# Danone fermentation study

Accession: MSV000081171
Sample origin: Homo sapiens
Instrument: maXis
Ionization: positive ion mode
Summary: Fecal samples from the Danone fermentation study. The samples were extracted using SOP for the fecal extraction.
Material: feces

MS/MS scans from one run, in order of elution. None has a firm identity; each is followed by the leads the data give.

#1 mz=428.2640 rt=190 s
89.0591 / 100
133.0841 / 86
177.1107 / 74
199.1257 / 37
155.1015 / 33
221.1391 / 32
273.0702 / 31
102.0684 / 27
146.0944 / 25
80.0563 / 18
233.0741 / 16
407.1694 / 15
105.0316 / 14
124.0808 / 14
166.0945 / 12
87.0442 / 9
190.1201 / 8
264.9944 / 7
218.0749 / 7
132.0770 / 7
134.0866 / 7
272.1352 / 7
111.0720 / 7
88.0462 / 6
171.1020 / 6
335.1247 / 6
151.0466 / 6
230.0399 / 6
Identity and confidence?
Tentative composition C22H38NO7+.

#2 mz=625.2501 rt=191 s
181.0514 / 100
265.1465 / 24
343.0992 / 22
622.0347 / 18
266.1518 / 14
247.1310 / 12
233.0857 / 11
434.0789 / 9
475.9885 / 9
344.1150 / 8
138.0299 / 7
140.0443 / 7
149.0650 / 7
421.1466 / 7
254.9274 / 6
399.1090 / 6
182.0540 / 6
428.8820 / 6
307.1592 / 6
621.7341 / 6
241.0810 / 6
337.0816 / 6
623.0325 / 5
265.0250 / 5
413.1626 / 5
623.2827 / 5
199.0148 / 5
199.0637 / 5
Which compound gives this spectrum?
Tentative composition C30H41O14+. A better scan would help confirm this. Some main peaks are unassigned, so the spectrum may be mixed.

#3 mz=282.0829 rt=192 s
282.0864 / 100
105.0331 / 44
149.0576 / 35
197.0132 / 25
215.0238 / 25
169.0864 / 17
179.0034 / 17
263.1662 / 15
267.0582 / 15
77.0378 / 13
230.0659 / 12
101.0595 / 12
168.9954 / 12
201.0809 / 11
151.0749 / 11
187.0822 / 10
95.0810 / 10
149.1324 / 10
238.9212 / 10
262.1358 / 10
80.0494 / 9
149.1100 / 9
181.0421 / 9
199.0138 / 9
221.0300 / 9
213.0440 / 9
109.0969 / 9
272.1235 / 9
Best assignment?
By mass alone: 101.0595 C5H9O2+, 80.0494 C5H6N+, 77.0378 C6H5+.
